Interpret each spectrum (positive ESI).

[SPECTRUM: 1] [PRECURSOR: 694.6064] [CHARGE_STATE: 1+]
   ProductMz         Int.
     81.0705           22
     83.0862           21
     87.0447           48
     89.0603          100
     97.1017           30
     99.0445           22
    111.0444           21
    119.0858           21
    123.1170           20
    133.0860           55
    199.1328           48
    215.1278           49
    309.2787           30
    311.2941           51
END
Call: Fragments with one fitting formula: 111.0444 C6H7O2+, 99.0445 C5H7O2+, 97.1017 C7H13+, 89.0603 C4H9O2+, 87.0447 C4H7O2+, 83.0862 C6H11+, 81.0705 C6H9+. Possible markers: 89.0603 (polyethylene glycol unit). Collision energy 25.

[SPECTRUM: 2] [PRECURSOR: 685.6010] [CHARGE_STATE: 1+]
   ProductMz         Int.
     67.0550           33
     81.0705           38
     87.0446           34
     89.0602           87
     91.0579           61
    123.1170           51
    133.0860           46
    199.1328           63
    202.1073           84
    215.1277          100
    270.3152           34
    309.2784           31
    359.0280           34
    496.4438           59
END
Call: Fragments with one fitting formula: 89.0602 C4H9O2+, 87.0446 C4H7O2+, 81.0705 C6H9+, 67.0550 C5H7+. Possible markers: 89.0602 (polyethylene glycol unit). Collision energy 25.

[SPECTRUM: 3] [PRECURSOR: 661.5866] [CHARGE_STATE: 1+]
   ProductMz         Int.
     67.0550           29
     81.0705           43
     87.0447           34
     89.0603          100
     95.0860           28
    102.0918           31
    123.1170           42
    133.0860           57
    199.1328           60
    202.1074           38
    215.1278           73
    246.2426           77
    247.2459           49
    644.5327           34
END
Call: Fragments with one fitting formula: 102.0918 C5H12NO+, 95.0860 C7H11+, 89.0603 C4H9O2+, 87.0447 C4H7O2+, 81.0705 C6H9+, 67.0550 C5H7+. Possible markers: 89.0603 (polyethylene glycol unit). Collision energy 25.

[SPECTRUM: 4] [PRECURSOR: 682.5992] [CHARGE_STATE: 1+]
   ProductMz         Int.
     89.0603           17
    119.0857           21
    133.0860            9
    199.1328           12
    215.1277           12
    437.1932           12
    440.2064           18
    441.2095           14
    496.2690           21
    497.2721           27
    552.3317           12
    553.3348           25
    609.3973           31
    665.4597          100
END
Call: Fragments with one fitting formula: 89.0603 C4H9O2+. Possible markers: 89.0603 (polyethylene glycol unit). Collision energy 25.

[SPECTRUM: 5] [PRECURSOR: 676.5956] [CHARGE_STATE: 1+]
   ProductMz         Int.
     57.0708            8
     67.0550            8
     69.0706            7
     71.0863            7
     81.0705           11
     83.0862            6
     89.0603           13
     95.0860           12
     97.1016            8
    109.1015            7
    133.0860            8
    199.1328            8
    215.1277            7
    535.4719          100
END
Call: Fragments with one fitting formula: 109.1015 C8H13+, 97.1016 C7H13+, 95.0860 C7H11+, 89.0603 C4H9O2+, 83.0862 C6H11+, 81.0705 C6H9+, 71.0863 C5H11+, 69.0706 C5H9+, 67.0550 C5H7+, 57.0708 C4H9+. Collision energy 25.

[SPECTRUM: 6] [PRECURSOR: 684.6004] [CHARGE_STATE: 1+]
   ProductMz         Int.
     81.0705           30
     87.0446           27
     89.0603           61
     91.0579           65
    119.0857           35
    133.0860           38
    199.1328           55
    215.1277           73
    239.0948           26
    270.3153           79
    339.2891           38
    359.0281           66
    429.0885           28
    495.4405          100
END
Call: Fragments with one fitting formula: 89.0603 C4H9O2+, 87.0446 C4H7O2+, 81.0705 C6H9+. Possible markers: 89.0603 (polyethylene glycol unit). Collision energy 25.

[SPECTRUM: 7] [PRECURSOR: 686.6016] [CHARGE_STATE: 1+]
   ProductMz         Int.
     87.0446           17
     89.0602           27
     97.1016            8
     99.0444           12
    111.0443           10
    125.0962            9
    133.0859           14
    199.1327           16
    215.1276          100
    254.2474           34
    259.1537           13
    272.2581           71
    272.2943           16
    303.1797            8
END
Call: Fragments with one fitting formula: 99.0444 C5H7O2+, 97.1016 C7H13+, 89.0602 C4H9O2+, 87.0446 C4H7O2+. Possible markers: 89.0602 (polyethylene glycol unit). Collision energy 25.

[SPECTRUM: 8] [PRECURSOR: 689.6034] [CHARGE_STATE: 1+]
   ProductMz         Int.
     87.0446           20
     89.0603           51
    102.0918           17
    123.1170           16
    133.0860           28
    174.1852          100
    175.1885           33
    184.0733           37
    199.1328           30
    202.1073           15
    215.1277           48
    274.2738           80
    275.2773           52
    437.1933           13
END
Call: Fragments with one fitting formula: 102.0918 C5H12NO+, 89.0603 C4H9O2+, 87.0446 C4H7O2+. Possible markers: 89.0603 (polyethylene glycol unit). Collision energy 25.

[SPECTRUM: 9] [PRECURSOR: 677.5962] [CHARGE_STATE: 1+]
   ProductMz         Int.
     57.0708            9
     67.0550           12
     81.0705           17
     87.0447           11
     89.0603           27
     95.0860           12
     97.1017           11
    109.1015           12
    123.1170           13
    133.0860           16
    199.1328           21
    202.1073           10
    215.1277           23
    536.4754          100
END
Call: Fragments with one fitting formula: 109.1015 C8H13+, 97.1017 C7H13+, 95.0860 C7H11+, 89.0603 C4H9O2+, 87.0447 C4H7O2+, 81.0705 C6H9+, 67.0550 C5H7+. Possible markers: 89.0603 (polyethylene glycol unit). Collision energy 25.

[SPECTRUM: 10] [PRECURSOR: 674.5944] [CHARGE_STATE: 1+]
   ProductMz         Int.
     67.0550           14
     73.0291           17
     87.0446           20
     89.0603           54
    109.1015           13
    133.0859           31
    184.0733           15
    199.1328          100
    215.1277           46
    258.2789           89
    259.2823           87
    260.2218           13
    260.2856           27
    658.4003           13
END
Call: Ion formula probably C39H80NO7+. Another ion of the same compound would help confirm this. Collision energy 25.

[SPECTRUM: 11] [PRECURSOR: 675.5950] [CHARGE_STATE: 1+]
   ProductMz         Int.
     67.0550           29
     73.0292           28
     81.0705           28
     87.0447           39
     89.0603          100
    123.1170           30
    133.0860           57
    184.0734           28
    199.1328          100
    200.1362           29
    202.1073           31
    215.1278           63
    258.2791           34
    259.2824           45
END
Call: Fragments with one fitting formula: 89.0603 C4H9O2+, 87.0447 C4H7O2+, 81.0705 C6H9+, 73.0292 C3H5O2+, 67.0550 C5H7+. Possible markers: 89.0603 (polyethylene glycol unit). Collision energy 25.

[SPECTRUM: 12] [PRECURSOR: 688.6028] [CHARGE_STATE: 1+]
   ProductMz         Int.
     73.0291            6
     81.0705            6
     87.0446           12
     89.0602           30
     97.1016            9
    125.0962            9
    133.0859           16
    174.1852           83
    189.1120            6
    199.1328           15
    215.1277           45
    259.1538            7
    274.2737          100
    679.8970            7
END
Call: Fragments with one fitting formula: 97.1016 C7H13+, 89.0602 C4H9O2+, 87.0446 C4H7O2+, 81.0705 C6H9+, 73.0291 C3H5O2+. Possible markers: 89.0602 (polyethylene glycol unit). Collision energy 25.

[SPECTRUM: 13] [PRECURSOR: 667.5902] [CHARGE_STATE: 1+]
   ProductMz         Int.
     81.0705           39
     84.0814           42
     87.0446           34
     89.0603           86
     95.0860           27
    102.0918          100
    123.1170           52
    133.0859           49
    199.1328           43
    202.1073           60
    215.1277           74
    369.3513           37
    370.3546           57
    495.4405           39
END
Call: Fragments with one fitting formula: 102.0918 C5H12NO+, 95.0860 C7H11+, 89.0603 C4H9O2+, 87.0446 C4H7O2+, 84.0814 C5H10N+, 81.0705 C6H9+. Possible markers: 89.0603 (polyethylene glycol unit), 84.0814 (lysine or pipecolate immonium). Collision energy 25.

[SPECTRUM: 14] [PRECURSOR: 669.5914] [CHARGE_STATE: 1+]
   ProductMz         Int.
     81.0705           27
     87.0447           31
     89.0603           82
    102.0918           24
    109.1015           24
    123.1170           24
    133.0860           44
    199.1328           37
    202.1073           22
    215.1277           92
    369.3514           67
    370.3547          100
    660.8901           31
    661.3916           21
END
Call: Fragments with one fitting formula: 109.1015 C8H13+, 102.0918 C5H12NO+, 89.0603 C4H9O2+, 87.0447 C4H7O2+, 81.0705 C6H9+. Possible markers: 89.0603 (polyethylene glycol unit). Collision energy 25.

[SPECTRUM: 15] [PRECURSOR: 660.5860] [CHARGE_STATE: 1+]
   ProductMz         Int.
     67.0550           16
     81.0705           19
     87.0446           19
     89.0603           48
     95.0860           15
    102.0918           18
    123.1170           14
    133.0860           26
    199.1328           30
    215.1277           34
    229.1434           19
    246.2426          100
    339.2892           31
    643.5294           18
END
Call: Fragments with one fitting formula: 102.0918 C5H12NO+, 95.0860 C7H11+, 89.0603 C4H9O2+, 87.0446 C4H7O2+, 81.0705 C6H9+, 67.0550 C5H7+. Possible markers: 89.0603 (polyethylene glycol unit). Collision energy 25.

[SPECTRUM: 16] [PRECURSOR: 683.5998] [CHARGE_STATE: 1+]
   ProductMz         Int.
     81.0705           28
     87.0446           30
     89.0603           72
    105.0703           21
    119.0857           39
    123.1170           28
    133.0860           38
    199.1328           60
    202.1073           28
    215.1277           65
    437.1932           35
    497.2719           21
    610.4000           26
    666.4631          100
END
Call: Fragments with one fitting formula: 105.0703 C8H9+, 89.0603 C4H9O2+, 87.0446 C4H7O2+, 81.0705 C6H9+. Possible markers: 89.0603 (polyethylene glycol unit). Collision energy 25.

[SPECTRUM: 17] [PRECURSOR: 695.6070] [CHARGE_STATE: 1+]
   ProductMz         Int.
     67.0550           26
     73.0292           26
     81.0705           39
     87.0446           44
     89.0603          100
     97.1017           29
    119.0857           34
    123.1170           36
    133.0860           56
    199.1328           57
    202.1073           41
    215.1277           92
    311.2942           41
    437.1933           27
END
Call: Fragments with one fitting formula: 97.1017 C7H13+, 89.0603 C4H9O2+, 87.0446 C4H7O2+, 81.0705 C6H9+, 73.0292 C3H5O2+, 67.0550 C5H7+. Possible markers: 89.0603 (polyethylene glycol unit). Collision energy 25.

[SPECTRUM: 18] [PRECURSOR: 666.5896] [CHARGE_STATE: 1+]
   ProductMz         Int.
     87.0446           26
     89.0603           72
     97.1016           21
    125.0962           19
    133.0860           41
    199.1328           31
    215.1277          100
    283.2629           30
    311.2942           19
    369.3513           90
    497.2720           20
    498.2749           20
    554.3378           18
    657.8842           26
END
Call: Fragments with one fitting formula: 97.1016 C7H13+, 89.0603 C4H9O2+, 87.0446 C4H7O2+. Possible markers: 89.0603 (polyethylene glycol unit). Collision energy 25.

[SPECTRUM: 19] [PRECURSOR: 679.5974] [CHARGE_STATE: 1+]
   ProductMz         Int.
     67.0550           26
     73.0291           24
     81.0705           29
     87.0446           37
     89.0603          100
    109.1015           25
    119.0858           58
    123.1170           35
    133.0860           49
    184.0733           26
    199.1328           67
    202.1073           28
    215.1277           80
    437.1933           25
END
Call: Fragments with one fitting formula: 109.1015 C8H13+, 89.0603 C4H9O2+, 87.0446 C4H7O2+, 81.0705 C6H9+, 73.0291 C3H5O2+, 67.0550 C5H7+. Possible markers: 89.0603 (polyethylene glycol unit). Collision energy 25.

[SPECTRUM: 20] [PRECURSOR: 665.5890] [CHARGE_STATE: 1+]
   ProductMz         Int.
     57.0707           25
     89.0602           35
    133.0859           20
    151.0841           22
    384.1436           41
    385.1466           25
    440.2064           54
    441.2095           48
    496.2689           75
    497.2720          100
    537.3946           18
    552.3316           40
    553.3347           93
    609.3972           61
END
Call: Fragments with one fitting formula: 89.0602 C4H9O2+, 57.0707 C4H9+. Possible markers: 89.0602 (polyethylene glycol unit). Collision energy 25.

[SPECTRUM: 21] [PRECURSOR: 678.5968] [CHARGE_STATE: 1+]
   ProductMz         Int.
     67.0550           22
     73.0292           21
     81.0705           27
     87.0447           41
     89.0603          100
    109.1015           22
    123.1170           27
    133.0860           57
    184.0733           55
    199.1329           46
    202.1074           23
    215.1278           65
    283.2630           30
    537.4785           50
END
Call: Fragments with one fitting formula: 109.1015 C8H13+, 89.0603 C4H9O2+, 87.0447 C4H7O2+, 81.0705 C6H9+, 73.0292 C3H5O2+, 67.0550 C5H7+. Possible markers: 89.0603 (polyethylene glycol unit). Collision energy 25.

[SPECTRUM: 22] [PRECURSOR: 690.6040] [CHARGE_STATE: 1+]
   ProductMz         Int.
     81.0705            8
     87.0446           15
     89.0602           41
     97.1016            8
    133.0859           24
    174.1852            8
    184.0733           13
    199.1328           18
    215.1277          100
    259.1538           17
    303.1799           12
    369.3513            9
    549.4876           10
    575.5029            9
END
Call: Ion formula probably C43H80NO5+. Collision energy 25.

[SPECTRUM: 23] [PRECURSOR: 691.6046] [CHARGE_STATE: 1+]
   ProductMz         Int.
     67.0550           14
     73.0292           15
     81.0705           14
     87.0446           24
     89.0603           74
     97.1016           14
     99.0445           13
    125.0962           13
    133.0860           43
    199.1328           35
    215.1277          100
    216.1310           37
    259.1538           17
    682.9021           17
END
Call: Fragments with one fitting formula: 99.0445 C5H7O2+, 97.1016 C7H13+, 89.0603 C4H9O2+, 87.0446 C4H7O2+, 81.0705 C6H9+, 73.0292 C3H5O2+, 67.0550 C5H7+. Possible markers: 89.0603 (polyethylene glycol unit). Collision energy 25.

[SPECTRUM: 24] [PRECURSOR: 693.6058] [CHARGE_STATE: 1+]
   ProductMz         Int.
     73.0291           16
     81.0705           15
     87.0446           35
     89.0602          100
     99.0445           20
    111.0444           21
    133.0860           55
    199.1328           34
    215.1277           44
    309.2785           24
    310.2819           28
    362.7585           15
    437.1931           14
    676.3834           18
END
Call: Fragments with one fitting formula: 111.0444 C6H7O2+, 99.0445 C5H7O2+, 89.0602 C4H9O2+, 87.0446 C4H7O2+, 81.0705 C6H9+, 73.0291 C3H5O2+. Possible markers: 89.0602 (polyethylene glycol unit). Collision energy 25.

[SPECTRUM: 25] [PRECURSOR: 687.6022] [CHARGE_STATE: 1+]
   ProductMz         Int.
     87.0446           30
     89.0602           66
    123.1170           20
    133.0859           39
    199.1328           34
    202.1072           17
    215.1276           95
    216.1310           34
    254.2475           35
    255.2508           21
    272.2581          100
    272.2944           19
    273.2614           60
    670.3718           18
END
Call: Fragments with one fitting formula: 89.0602 C4H9O2+, 87.0446 C4H7O2+. Possible markers: 89.0602 (polyethylene glycol unit). Collision energy 25.

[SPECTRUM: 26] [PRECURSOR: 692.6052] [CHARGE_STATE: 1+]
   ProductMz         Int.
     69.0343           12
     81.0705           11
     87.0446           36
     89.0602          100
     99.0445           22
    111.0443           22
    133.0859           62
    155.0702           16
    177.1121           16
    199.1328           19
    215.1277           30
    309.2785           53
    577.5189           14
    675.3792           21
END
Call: Fragments with one fitting formula: 99.0445 C5H7O2+, 89.0602 C4H9O2+, 87.0446 C4H7O2+, 81.0705 C6H9+, 69.0343 C4H5O+. Possible markers: 89.0602 (polyethylene glycol unit). Collision energy 25.

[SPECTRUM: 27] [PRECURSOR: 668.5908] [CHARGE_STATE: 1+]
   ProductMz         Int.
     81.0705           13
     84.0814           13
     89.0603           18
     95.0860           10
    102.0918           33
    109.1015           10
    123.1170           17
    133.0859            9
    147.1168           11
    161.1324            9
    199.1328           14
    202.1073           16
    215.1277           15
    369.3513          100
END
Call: Fragments with one fitting formula: 109.1015 C8H13+, 102.0918 C5H12NO+, 95.0860 C7H11+, 89.0603 C4H9O2+, 84.0814 C5H10N+, 81.0705 C6H9+. Possible markers: 89.0603 (polyethylene glycol unit). Collision energy 25.

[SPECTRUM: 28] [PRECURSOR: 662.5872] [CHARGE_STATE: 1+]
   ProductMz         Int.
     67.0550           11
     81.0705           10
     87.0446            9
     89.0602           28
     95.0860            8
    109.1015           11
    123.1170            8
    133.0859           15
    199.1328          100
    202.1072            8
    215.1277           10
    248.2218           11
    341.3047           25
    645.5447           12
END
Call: Fragments with one fitting formula: 109.1015 C8H13+, 95.0860 C7H11+, 89.0602 C4H9O2+, 87.0446 C4H7O2+, 81.0705 C6H9+, 67.0550 C5H7+. Possible markers: 89.0602 (polyethylene glycol unit). Collision energy 25.

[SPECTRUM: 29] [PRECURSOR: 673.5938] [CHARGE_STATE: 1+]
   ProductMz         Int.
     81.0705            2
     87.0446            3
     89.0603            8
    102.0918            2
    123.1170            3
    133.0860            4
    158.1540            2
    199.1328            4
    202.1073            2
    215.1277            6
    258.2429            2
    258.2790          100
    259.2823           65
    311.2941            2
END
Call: Ion formula probably C47H77O2+. This spectrum alone may not be enough to confirm it. Much of the strong signal is not assigned to this ion. Collision energy 25.

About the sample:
Sample origin: Mus musculus
Mass spectrometer: Thermo Q Exactive Plus Orbitrap
Treatment: vehicle (PBS)
Time: 12 weeks
Material: liver
Run details: condition: PBS; sample source: Liver; chromatography: None (Direct infusion)
Data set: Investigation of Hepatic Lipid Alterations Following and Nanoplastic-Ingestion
